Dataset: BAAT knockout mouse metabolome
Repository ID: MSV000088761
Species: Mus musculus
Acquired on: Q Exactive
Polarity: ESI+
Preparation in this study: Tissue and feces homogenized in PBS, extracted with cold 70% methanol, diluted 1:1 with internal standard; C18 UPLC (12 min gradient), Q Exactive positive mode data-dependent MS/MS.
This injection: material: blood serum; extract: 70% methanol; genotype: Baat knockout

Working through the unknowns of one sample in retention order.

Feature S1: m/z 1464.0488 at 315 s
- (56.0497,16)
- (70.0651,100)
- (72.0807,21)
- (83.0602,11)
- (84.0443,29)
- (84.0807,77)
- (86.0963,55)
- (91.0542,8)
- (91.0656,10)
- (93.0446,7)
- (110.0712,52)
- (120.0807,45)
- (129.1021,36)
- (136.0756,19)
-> Fragments with one fitting formula: 136.0756 C8H10NO+, 129.1021 C6H13N2O+, 120.0807 C8H10N+, 110.0712 C5H8N3+, 93.0446 C5H5N2+, 91.0542 C7H7+, 86.0963 C5H12N+, 84.0807 C5H10N+, 84.0443 C4H6NO+, 83.0602 C4H7N2+, 72.0807 C4H10N+, 70.0651 C4H8N+, 56.0497 C3H6N+.

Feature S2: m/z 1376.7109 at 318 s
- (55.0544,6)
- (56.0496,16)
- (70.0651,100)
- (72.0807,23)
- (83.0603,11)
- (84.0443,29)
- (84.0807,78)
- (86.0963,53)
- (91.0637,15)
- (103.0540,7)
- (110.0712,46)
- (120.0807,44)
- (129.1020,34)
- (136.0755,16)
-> Fragments with one fitting formula: 136.0755 C8H10NO+, 129.1020 C6H13N2O+, 120.0807 C8H10N+, 110.0712 C5H8N3+, 103.0540 C8H7+, 86.0963 C5H12N+, 84.0807 C5H10N+, 84.0443 C4H6NO+, 83.0603 C4H7N2+, 72.0807 C4H10N+, 70.0651 C4H8N+, 56.0496 C3H6N+, 55.0544 C4H7+.

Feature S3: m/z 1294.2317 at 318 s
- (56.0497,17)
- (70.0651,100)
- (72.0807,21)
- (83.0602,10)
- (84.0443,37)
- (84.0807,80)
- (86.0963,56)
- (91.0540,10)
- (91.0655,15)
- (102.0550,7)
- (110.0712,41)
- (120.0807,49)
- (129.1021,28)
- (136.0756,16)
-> Fragments with one fitting formula: 136.0756 C8H10NO+, 129.1021 C6H13N2O+, 120.0807 C8H10N+, 110.0712 C5H8N3+, 102.0550 C4H8NO2+, 91.0540 C7H7+, 86.0963 C5H12N+, 84.0807 C5H10N+, 84.0443 C4H6NO+, 83.0602 C4H7N2+, 72.0807 C4H10N+, 70.0651 C4H8N+, 56.0497 C3H6N+.

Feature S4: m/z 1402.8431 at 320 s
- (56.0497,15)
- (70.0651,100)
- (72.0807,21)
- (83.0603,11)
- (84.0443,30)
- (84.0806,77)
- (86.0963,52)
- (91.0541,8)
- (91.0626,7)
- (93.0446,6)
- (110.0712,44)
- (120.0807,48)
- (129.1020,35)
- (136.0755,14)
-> Fragments with one fitting formula: 136.0755 C8H10NO+, 129.1020 C6H13N2O+, 120.0807 C8H10N+, 110.0712 C5H8N3+, 93.0446 C5H5N2+, 91.0541 C7H7+, 86.0963 C5H12N+, 84.0806 C5H10N+, 84.0443 C4H6NO+, 83.0603 C4H7N2+, 72.0807 C4H10N+, 70.0651 C4H8N+, 56.0497 C3H6N+.

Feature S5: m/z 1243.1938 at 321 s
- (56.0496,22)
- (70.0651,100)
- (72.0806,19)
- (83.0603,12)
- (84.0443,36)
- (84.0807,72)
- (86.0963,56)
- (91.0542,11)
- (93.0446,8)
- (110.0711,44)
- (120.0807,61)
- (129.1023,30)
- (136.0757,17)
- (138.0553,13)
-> Fragments with one fitting formula: 138.0553 C7H8NO2+, 136.0757 C8H10NO+, 129.1023 C6H13N2O+, 120.0807 C8H10N+, 110.0711 C5H8N3+, 93.0446 C5H5N2+, 91.0542 C7H7+, 86.0963 C5H12N+, 84.0807 C5H10N+, 84.0443 C4H6NO+, 83.0603 C4H7N2+, 72.0806 C4H10N+, 70.0651 C4H8N+, 56.0496 C3H6N+.

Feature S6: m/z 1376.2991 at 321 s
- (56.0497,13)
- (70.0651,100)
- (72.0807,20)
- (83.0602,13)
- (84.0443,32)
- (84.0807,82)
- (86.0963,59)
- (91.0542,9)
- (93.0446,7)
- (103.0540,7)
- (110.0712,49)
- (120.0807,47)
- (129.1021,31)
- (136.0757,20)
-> Fragments with one fitting formula: 136.0757 C8H10NO+, 129.1021 C6H13N2O+, 120.0807 C8H10N+, 110.0712 C5H8N3+, 103.0540 C8H7+, 93.0446 C5H5N2+, 91.0542 C7H7+, 86.0963 C5H12N+, 84.0807 C5H10N+, 84.0443 C4H6NO+, 83.0602 C4H7N2+, 72.0807 C4H10N+, 70.0651 C4H8N+, 56.0497 C3H6N+.

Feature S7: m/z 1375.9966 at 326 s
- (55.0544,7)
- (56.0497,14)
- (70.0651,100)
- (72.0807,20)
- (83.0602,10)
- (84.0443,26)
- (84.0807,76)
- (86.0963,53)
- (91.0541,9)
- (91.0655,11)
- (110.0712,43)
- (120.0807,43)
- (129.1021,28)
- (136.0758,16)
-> Fragments with one fitting formula: 136.0758 C8H10NO+, 129.1021 C6H13N2O+, 120.0807 C8H10N+, 110.0712 C5H8N3+, 91.0541 C7H7+, 86.0963 C5H12N+, 84.0807 C5H10N+, 84.0443 C4H6NO+, 83.0602 C4H7N2+, 72.0807 C4H10N+, 70.0651 C4H8N+, 56.0497 C3H6N+, 55.0544 C4H7+.

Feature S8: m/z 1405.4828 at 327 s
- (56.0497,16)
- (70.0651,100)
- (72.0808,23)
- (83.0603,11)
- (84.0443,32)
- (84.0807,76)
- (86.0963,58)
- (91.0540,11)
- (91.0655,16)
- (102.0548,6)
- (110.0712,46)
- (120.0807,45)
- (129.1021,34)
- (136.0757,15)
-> Fragments with one fitting formula: 136.0757 C8H10NO+, 129.1021 C6H13N2O+, 120.0807 C8H10N+, 110.0712 C5H8N3+, 102.0548 C4H8NO2+, 91.0540 C7H7+, 86.0963 C5H12N+, 84.0807 C5H10N+, 84.0443 C4H6NO+, 83.0603 C4H7N2+, 72.0808 C4H10N+, 70.0651 C4H8N+, 56.0497 C3H6N+.

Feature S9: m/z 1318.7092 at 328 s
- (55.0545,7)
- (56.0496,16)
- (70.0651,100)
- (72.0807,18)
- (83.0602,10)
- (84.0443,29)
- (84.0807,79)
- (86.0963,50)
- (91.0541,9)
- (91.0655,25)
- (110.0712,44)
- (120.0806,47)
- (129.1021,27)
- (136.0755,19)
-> Fragments with one fitting formula: 136.0755 C8H10NO+, 129.1021 C6H13N2O+, 120.0806 C8H10N+, 110.0712 C5H8N3+, 91.0541 C7H7+, 86.0963 C5H12N+, 84.0807 C5H10N+, 84.0443 C4H6NO+, 83.0602 C4H7N2+, 72.0807 C4H10N+, 70.0651 C4H8N+, 56.0496 C3H6N+, 55.0545 C4H7+.

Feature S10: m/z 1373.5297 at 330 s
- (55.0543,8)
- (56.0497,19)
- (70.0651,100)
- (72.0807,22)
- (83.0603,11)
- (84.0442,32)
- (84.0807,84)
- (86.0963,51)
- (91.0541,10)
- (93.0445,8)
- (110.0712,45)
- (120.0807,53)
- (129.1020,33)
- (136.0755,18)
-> Fragments with one fitting formula: 136.0755 C8H10NO+, 129.1020 C6H13N2O+, 120.0807 C8H10N+, 110.0712 C5H8N3+, 93.0445 C5H5N2+, 91.0541 C7H7+, 86.0963 C5H12N+, 84.0807 C5H10N+, 84.0442 C4H6NO+, 83.0603 C4H7N2+, 72.0807 C4H10N+, 70.0651 C4H8N+, 56.0497 C3H6N+, 55.0543 C4H7+.

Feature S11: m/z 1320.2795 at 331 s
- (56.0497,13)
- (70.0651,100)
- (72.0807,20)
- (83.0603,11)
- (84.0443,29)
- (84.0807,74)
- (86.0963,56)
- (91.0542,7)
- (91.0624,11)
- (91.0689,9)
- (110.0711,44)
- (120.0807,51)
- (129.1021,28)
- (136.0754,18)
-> Fragments with one fitting formula: 136.0754 C8H10NO+, 129.1021 C6H13N2O+, 120.0807 C8H10N+, 110.0711 C5H8N3+, 91.0542 C7H7+, 86.0963 C5H12N+, 84.0807 C5H10N+, 84.0443 C4H6NO+, 83.0603 C4H7N2+, 72.0807 C4H10N+, 70.0651 C4H8N+, 56.0497 C3H6N+.

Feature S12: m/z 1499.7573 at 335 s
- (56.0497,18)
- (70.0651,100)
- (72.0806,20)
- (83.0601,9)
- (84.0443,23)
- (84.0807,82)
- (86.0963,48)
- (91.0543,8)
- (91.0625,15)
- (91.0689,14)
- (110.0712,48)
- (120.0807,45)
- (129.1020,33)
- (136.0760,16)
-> Fragments with one fitting formula: 136.0760 C8H10NO+, 129.1020 C6H13N2O+, 120.0807 C8H10N+, 110.0712 C5H8N3+, 91.0543 C7H7+, 86.0963 C5H12N+, 84.0807 C5H10N+, 84.0443 C4H6NO+, 83.0601 C4H7N2+, 72.0806 C4H10N+, 70.0651 C4H8N+, 56.0497 C3H6N+.

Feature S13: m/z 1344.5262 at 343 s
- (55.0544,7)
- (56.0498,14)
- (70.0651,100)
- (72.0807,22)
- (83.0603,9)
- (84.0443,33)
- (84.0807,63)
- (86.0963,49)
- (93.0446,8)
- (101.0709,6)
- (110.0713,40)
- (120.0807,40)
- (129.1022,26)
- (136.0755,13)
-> Fragments with one fitting formula: 136.0755 C8H10NO+, 129.1022 C6H13N2O+, 120.0807 C8H10N+, 110.0713 C5H8N3+, 101.0709 C4H9N2O+, 93.0446 C5H5N2+, 86.0963 C5H12N+, 84.0807 C5H10N+, 84.0443 C4H6NO+, 83.0603 C4H7N2+, 72.0807 C4H10N+, 70.0651 C4H8N+, 56.0498 C3H6N+, 55.0544 C4H7+.

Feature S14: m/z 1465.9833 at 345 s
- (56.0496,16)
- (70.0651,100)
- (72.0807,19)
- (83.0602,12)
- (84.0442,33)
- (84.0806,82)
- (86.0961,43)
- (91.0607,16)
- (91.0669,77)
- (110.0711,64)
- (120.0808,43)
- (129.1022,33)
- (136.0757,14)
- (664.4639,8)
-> Fragments with one fitting formula: 136.0757 C8H10NO+, 129.1022 C6H13N2O+, 120.0808 C8H10N+, 110.0711 C5H8N3+, 86.0961 C5H12N+, 84.0806 C5H10N+, 84.0442 C4H6NO+, 83.0602 C4H7N2+, 72.0807 C4H10N+, 70.0651 C4H8N+, 56.0496 C3H6N+.

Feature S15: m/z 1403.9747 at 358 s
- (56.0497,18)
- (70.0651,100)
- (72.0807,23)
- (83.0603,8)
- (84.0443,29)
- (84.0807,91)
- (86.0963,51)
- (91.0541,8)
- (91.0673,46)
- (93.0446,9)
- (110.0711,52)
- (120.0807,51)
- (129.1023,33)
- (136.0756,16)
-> Fragments with one fitting formula: 136.0756 C8H10NO+, 129.1023 C6H13N2O+, 120.0807 C8H10N+, 110.0711 C5H8N3+, 93.0446 C5H5N2+, 91.0541 C7H7+, 86.0963 C5H12N+, 84.0807 C5H10N+, 84.0443 C4H6NO+, 83.0603 C4H7N2+, 72.0807 C4H10N+, 70.0651 C4H8N+, 56.0497 C3H6N+.

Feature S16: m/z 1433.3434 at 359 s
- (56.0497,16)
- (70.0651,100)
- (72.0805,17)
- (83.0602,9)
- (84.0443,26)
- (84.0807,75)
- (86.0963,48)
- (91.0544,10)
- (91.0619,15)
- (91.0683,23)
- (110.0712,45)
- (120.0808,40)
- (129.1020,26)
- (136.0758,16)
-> Fragments with one fitting formula: 136.0758 C8H10NO+, 129.1020 C6H13N2O+, 120.0808 C8H10N+, 110.0712 C5H8N3+, 91.0544 C7H7+, 86.0963 C5H12N+, 84.0807 C5H10N+, 84.0443 C4H6NO+, 83.0602 C4H7N2+, 72.0805 C4H10N+, 70.0651 C4H8N+, 56.0497 C3H6N+.

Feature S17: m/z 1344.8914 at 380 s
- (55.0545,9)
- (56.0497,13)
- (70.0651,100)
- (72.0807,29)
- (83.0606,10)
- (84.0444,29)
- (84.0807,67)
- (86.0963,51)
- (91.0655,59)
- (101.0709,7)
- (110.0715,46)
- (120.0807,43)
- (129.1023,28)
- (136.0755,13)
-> Fragments with one fitting formula: 136.0755 C8H10NO+, 129.1023 C6H13N2O+, 120.0807 C8H10N+, 110.0715 C5H8N3+, 101.0709 C4H9N2O+, 86.0963 C5H12N+, 84.0807 C5H10N+, 84.0444 C4H6NO+, 83.0606 C4H7N2+, 72.0807 C4H10N+, 70.0651 C4H8N+, 56.0497 C3H6N+, 55.0545 C4H7+.

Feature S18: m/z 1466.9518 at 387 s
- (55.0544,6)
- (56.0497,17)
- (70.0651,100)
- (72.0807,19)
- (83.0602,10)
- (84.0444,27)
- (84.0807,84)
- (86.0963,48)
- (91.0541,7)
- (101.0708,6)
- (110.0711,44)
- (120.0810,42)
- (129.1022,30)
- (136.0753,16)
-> Fragments with one fitting formula: 136.0753 C8H10NO+, 129.1022 C6H13N2O+, 120.0810 C8H10N+, 110.0711 C5H8N3+, 101.0708 C4H9N2O+, 91.0541 C7H7+, 86.0963 C5H12N+, 84.0807 C5H10N+, 84.0444 C4H6NO+, 83.0602 C4H7N2+, 72.0807 C4H10N+, 70.0651 C4H8N+, 56.0497 C3H6N+, 55.0544 C4H7+.

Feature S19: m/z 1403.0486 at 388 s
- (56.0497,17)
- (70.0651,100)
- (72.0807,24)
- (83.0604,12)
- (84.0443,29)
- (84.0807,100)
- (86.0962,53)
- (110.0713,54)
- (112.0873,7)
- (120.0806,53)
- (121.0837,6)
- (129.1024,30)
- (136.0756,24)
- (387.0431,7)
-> Fragments with one fitting formula: 136.0756 C8H10NO+, 129.1024 C6H13N2O+, 120.0806 C8H10N+, 110.0713 C5H8N3+, 86.0962 C5H12N+, 84.0807 C5H10N+, 84.0443 C4H6NO+, 83.0604 C4H7N2+, 72.0807 C4H10N+, 70.0651 C4H8N+, 56.0497 C3H6N+.

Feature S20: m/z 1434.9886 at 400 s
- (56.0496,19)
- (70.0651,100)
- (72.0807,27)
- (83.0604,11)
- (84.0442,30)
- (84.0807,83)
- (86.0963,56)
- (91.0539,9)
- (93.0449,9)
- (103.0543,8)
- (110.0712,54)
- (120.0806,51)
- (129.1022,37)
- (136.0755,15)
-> Fragments with one fitting formula: 136.0755 C8H10NO+, 129.1022 C6H13N2O+, 120.0806 C8H10N+, 110.0712 C5H8N3+, 103.0543 C8H7+, 93.0449 C5H5N2+, 91.0539 C7H7+, 86.0963 C5H12N+, 84.0807 C5H10N+, 84.0442 C4H6NO+, 83.0604 C4H7N2+, 72.0807 C4H10N+, 70.0651 C4H8N+, 56.0496 C3H6N+.

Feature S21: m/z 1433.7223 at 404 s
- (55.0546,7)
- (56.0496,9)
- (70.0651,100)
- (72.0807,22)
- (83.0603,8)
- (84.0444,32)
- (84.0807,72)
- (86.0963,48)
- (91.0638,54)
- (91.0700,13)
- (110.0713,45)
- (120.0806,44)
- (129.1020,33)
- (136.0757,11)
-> Fragments with one fitting formula: 136.0757 C8H10NO+, 129.1020 C6H13N2O+, 120.0806 C8H10N+, 110.0713 C5H8N3+, 86.0963 C5H12N+, 84.0807 C5H10N+, 84.0444 C4H6NO+, 83.0603 C4H7N2+, 72.0807 C4H10N+, 70.0651 C4H8N+, 56.0496 C3H6N+, 55.0546 C4H7+.

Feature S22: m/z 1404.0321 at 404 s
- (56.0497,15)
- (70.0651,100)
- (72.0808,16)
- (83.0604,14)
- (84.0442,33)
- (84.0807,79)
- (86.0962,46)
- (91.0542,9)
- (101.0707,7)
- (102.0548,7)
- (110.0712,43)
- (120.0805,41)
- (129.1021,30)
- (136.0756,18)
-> Fragments with one fitting formula: 136.0756 C8H10NO+, 129.1021 C6H13N2O+, 120.0805 C8H10N+, 110.0712 C5H8N3+, 102.0548 C4H8NO2+, 101.0707 C4H9N2O+, 91.0542 C7H7+, 86.0962 C5H12N+, 84.0807 C5H10N+, 84.0442 C4H6NO+, 83.0604 C4H7N2+, 72.0808 C4H10N+, 70.0651 C4H8N+, 56.0497 C3H6N+.

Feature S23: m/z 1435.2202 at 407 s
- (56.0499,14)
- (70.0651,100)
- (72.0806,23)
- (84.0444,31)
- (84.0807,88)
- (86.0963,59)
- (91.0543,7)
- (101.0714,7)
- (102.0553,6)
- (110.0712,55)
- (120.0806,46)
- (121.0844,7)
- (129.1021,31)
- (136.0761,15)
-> Fragments with one fitting formula: 136.0761 C8H10NO+, 129.1021 C6H13N2O+, 120.0806 C8H10N+, 110.0712 C5H8N3+, 102.0553 C4H8NO2+, 101.0714 C4H9N2O+, 91.0543 C7H7+, 86.0963 C5H12N+, 84.0807 C5H10N+, 84.0444 C4H6NO+, 72.0806 C4H10N+, 70.0651 C4H8N+, 56.0499 C3H6N+.

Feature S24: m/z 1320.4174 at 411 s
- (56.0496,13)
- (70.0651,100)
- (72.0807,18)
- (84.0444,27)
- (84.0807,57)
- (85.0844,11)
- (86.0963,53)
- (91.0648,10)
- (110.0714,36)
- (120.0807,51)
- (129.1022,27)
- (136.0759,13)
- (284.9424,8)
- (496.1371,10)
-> Fragments with one fitting formula: 136.0759 C8H10NO+, 129.1022 C6H13N2O+, 120.0807 C8H10N+, 110.0714 C5H8N3+, 86.0963 C5H12N+, 84.0807 C5H10N+, 84.0444 C4H6NO+, 72.0807 C4H10N+, 70.0651 C4H8N+, 56.0496 C3H6N+.

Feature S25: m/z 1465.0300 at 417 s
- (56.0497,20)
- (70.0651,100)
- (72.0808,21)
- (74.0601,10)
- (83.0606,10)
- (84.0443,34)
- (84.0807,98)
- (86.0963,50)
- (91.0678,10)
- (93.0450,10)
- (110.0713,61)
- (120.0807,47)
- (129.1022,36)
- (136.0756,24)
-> Fragments with one fitting formula: 136.0756 C8H10NO+, 129.1022 C6H13N2O+, 120.0807 C8H10N+, 110.0713 C5H8N3+, 93.0450 C5H5N2+, 86.0963 C5H12N+, 84.0807 C5H10N+, 84.0443 C4H6NO+, 83.0606 C4H7N2+, 74.0601 C3H8NO+, 72.0808 C4H10N+, 70.0651 C4H8N+, 56.0497 C3H6N+.

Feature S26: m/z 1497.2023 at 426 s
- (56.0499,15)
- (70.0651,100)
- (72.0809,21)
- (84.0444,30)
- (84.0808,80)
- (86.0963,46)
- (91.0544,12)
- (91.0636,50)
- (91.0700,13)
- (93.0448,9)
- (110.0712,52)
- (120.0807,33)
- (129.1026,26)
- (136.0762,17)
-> Fragments with one fitting formula: 129.1026 C6H13N2O+, 120.0807 C8H10N+, 110.0712 C5H8N3+, 93.0448 C5H5N2+, 91.0544 C7H7+, 86.0963 C5H12N+, 84.0808 C5H10N+, 84.0444 C4H6NO+, 72.0809 C4H10N+, 70.0651 C4H8N+, 56.0499 C3H6N+.

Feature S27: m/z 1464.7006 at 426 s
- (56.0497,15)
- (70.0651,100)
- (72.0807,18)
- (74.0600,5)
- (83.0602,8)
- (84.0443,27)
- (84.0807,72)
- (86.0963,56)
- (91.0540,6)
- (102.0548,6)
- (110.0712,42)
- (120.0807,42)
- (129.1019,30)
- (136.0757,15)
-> Fragments with one fitting formula: 136.0757 C8H10NO+, 129.1019 C6H13N2O+, 120.0807 C8H10N+, 110.0712 C5H8N3+, 102.0548 C4H8NO2+, 91.0540 C7H7+, 86.0963 C5H12N+, 84.0807 C5H10N+, 84.0443 C4H6NO+, 83.0602 C4H7N2+, 74.0600 C3H8NO+, 72.0807 C4H10N+, 70.0651 C4H8N+, 56.0497 C3H6N+.

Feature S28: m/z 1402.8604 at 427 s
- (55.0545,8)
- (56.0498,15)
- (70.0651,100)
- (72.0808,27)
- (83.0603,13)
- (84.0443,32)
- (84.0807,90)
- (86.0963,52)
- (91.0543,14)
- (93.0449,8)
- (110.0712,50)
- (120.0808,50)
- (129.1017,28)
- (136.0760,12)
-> Fragments with one fitting formula: 136.0760 C8H10NO+, 120.0808 C8H10N+, 110.0712 C5H8N3+, 93.0449 C5H5N2+, 91.0543 C7H7+, 86.0963 C5H12N+, 84.0807 C5H10N+, 84.0443 C4H6NO+, 83.0603 C4H7N2+, 72.0808 C4H10N+, 70.0651 C4H8N+, 56.0498 C3H6N+, 55.0545 C4H7+.

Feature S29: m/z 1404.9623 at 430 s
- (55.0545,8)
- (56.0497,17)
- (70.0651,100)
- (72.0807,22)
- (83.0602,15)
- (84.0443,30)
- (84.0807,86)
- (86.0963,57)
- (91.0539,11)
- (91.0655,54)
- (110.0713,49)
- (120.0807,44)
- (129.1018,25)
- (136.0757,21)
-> Fragments with one fitting formula: 136.0757 C8H10NO+, 129.1018 C6H13N2O+, 120.0807 C8H10N+, 110.0713 C5H8N3+, 91.0539 C7H7+, 86.0963 C5H12N+, 84.0807 C5H10N+, 84.0443 C4H6NO+, 83.0602 C4H7N2+, 72.0807 C4H10N+, 70.0651 C4H8N+, 56.0497 C3H6N+, 55.0545 C4H7+.

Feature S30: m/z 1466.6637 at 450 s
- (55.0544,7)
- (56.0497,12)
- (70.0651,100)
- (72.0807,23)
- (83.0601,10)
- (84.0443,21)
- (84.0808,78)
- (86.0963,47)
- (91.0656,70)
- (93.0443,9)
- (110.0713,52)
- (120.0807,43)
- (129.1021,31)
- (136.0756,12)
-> Fragments with one fitting formula: 136.0756 C8H10NO+, 129.1021 C6H13N2O+, 120.0807 C8H10N+, 110.0713 C5H8N3+, 93.0443 C5H5N2+, 86.0963 C5H12N+, 84.0808 C5H10N+, 84.0443 C4H6NO+, 83.0601 C4H7N2+, 72.0807 C4H10N+, 70.0651 C4H8N+, 56.0497 C3H6N+, 55.0544 C4H7+.

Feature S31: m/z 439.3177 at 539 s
- (57.0337,5) = C3H5O+
- (57.0701,17) = C4H9+
- (71.0856,14) = C5H11+
- (75.0440,31) = C3H7O2+
- (85.1009,10) = C6H13+
- (91.0646,8)
- (112.9997,100) = CH6O4P+
-> [M+H]+ of C22H47O6P; a weak lead is mLPA(O-18:0), CCCCCCCCCCCCCCCCCCOCC(O)COP(=O)(O)OC or something close to it. Class: Glycerophospholipids. Confidence 0.69.
Structure candidates for C22H47O6P [M+H]+, most likely first: mLPA(O-18:0), CCCCCCCCCCCCCCCCCCOCC(O)COP(=O)(O)OC, p=0.69 | not listed, p=0.31
